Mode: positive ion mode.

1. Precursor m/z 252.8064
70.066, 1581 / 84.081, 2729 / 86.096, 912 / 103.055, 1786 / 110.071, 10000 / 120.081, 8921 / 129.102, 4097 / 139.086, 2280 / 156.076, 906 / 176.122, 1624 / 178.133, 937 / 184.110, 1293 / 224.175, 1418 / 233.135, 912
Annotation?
No formula scored well. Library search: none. Retention time: 194 s.

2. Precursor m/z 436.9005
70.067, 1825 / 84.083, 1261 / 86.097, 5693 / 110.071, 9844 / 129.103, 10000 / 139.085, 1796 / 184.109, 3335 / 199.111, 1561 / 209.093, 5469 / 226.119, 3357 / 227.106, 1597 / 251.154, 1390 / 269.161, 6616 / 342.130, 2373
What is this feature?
Small ions: 129.103 C6H13N2O+, 110.071 C5H8N3+, 86.097 C5H12N+. No formula scored well. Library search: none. Retention time: 199 s.

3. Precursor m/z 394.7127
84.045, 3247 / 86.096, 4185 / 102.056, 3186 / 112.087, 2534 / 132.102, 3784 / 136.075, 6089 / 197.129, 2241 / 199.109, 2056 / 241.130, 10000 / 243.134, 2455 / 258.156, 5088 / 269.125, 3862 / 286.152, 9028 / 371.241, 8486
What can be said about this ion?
Small ions: 132.102 C6H14NO2+, 102.056 C4H8NO2+, 86.096 C5H12N+, 84.045 C4H6NO+. No formula scored well. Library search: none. Retention time: 202 s.

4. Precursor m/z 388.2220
84.083, 1252 / 102.056, 1442 (C4H8NO2+) / 120.081, 10000 (C8H10N+) / 121.087, 894 / 129.103, 7383 (C6H13N2O+) / 132.100, 878 / 147.077, 1637 (C5H11N2O3+) / 183.151, 1149 / 186.125, 3452 / 197.130, 851 / 222.123, 845 (C11H16N3O2+) / 240.139, 2065 / 244.129, 1615 (C10H18N3O4+) / 315.167, 1030 (C13H23N4O5+ loss of C3H7NO)
Best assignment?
Best ion formula, uncertain: C16H30N5O6+. The call may need more than this one scan. (p = 0.60). Retention time: 203 s.

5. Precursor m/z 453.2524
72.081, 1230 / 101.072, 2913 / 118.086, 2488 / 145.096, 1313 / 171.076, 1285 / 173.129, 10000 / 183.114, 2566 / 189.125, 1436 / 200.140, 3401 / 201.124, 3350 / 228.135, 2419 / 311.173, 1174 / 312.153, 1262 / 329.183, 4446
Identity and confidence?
Small ions: 171.076 C7H11N2O3+, 145.096 C6H13N2O2+, 118.086 C5H12NO2+, 72.081 C4H10N+. No formula scored well. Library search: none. Retention time: 204 s.

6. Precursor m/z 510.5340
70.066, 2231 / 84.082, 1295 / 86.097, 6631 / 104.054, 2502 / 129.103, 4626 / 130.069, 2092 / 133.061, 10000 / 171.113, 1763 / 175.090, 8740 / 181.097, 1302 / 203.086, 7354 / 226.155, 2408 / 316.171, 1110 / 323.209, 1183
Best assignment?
Small ions: 129.103 C6H13N2O+, 86.097 C5H12N+, 84.082 C5H10N+, 70.066 C4H8N+. No formula scored well. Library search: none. Retention time: 205 s.

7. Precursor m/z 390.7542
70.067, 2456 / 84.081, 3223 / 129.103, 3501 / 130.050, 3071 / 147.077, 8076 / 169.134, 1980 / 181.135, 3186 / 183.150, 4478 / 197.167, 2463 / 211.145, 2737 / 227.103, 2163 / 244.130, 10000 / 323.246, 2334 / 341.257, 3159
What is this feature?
Small ions: 130.050 C5H8NO3+, 129.103 C6H13N2O+, 84.081 C5H10N+. No formula scored well. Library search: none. Retention time: 206 s.

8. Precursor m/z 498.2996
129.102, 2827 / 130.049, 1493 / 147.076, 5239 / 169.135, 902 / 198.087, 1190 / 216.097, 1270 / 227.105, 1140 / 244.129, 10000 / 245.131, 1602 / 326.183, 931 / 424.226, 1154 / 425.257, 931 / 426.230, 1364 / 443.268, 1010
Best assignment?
Small ions: 147.076 C5H11N2O3+, 130.049 C5H8NO3+. No formula scored well. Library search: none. Retention time: 209 s.

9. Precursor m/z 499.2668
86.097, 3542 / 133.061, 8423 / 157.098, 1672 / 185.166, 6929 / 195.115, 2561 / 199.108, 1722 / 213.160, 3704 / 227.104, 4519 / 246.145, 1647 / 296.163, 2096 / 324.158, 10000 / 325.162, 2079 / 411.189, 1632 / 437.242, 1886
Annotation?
Small ions: 86.097 C5H12N+. No formula scored well. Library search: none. Retention time: 214 s.

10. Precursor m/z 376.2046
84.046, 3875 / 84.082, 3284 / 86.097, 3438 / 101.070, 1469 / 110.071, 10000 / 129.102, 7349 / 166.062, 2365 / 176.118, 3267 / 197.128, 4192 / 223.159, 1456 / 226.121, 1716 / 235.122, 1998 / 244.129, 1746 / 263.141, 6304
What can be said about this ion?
Small ions: 101.070 C4H9N2O+, 86.097 C5H12N+. No formula scored well. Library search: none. Retention time: 218 s.

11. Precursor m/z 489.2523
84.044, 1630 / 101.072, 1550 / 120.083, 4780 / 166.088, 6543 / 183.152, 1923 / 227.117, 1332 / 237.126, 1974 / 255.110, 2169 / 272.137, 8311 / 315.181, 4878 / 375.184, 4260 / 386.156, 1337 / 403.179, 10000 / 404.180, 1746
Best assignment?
Small ions: 101.072 C4H9N2O+, 84.044 C4H6NO+. No formula scored well. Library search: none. Retention time: 233 s.

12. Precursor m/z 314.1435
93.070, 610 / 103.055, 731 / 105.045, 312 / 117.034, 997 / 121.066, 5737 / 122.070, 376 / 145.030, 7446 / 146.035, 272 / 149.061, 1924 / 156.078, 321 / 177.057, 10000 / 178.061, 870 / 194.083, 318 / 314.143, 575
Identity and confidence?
Small ions: 103.055 C8H7+, 93.070 C7H9+. No formula scored well. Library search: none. Retention time: 266 s.

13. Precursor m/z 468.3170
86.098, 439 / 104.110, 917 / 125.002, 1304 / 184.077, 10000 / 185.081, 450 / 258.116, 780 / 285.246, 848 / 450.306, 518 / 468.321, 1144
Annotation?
Formula candidates: C26H46NO4S+ (70% of fragment height). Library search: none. Retention time: 385 s.

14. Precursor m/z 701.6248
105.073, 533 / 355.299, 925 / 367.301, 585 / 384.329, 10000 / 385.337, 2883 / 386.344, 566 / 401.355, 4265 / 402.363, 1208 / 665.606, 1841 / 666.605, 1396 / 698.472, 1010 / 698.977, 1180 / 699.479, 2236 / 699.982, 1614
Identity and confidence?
Mass differences fit 2 H2O to 665.606. No formula scored well. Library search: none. Retention time: 576 s.

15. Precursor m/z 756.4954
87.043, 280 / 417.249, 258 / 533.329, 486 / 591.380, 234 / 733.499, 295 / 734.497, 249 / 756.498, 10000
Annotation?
Best ion formula, uncertain: C44H71NO7P+. This scan alone may not settle the call. Retention time: 618 s.

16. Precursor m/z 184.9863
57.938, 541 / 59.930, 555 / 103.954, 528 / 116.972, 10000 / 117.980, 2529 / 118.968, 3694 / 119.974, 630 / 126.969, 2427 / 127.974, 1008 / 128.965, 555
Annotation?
Reads as inorganic or metal-containing ion. (p = 0.80). Retention time: 679 s.

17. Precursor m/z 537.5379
281.296, 1426 (C18H37N2+) / 282.280, 10000 (C18H36NO+) / 283.284, 2224 / 284.290, 256 / 299.307, 2318 (C18H39N2O+) / 300.312, 546 / 535.328, 393 / 537.535, 439 (precursor)
Annotation?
[M+H]+ of C34H68N2O2; a weak lead is N-[2-(hexadecanoylamino)ethyl]hexadecanamide, CCCCCCCCCCCCCCCC(=O)NCCNC(=O)CCCCCCCCCCCCCCC or something close to it. (p = 0.68). Retention time: 718 s.
Chance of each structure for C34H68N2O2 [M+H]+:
N-[2-(hexadecanoylamino)ethyl]hexadecanamide, CCCCCCCCCCCCCCCC(=O)NCCNC(=O)CCCCCCCCCCCCCCC (68%)
not listed (32%)

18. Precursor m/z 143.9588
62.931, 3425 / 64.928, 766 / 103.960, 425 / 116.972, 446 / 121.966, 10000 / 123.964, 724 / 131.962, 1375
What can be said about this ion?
Reads as inorganic or metal-containing ion. (p = 0.80). Retention time: 723 s.

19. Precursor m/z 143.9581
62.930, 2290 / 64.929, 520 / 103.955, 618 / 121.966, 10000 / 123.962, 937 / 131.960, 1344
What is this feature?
Reads as inorganic or metal-containing ion. (p = 0.80). Retention time: 770 s.

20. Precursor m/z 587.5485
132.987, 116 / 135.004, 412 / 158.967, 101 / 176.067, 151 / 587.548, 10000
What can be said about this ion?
Ion formula C36H72N2NaO2+; adduct and structure open. Another ion of the same compound would help confirm this. Retention time: 783 s.

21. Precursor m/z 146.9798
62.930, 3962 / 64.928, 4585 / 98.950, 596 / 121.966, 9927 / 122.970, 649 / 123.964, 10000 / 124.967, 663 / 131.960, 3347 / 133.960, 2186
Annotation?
Reads as inorganic or metal-containing ion. (p = 0.80). Retention time: 785 s.

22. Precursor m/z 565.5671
135.003, 432 / 158.963, 1406 / 226.951, 1707 / 267.047, 514 / 281.293, 1263 (C18H37N2+) / 282.280, 10000 (C18H36NO+) / 283.281, 1549 / 299.307, 2832 (C18H39N2O+) / 309.326, 1375 (C20H41N2+) / 310.311, 7192 (C20H40NO+) / 311.313, 2313 / 327.337, 2756 (C20H43N2O+) / 328.337, 471 / 565.567, 921 (precursor)
Identity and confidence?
Likely N-[2-(hexadecanoylamino)ethyl]octadecanamide, CCCCCCCCCCCCCCCCCC(=O)NCCNC(=O)CCCCCCCCCCCCCCC or a close isomer (C36H72N2O2, [M+H]+). (p = 0.72). Retention time: 787 s.
Chance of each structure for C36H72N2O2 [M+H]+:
N-[2-(hexadecanoylamino)ethyl]octadecanamide, CCCCCCCCCCCCCCCCCC(=O)NCCNC(=O)CCCCCCCCCCCCCCC (72%)
not listed (28%)

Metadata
Source given for the study: food metagenome
Acquired on: maXis
Study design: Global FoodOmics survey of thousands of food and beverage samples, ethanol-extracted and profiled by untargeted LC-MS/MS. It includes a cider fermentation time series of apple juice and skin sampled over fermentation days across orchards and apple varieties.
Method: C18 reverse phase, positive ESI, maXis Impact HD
Extract: ethanol-water
Material: food
Dataset: GFOP - Food - Plate1-26;28
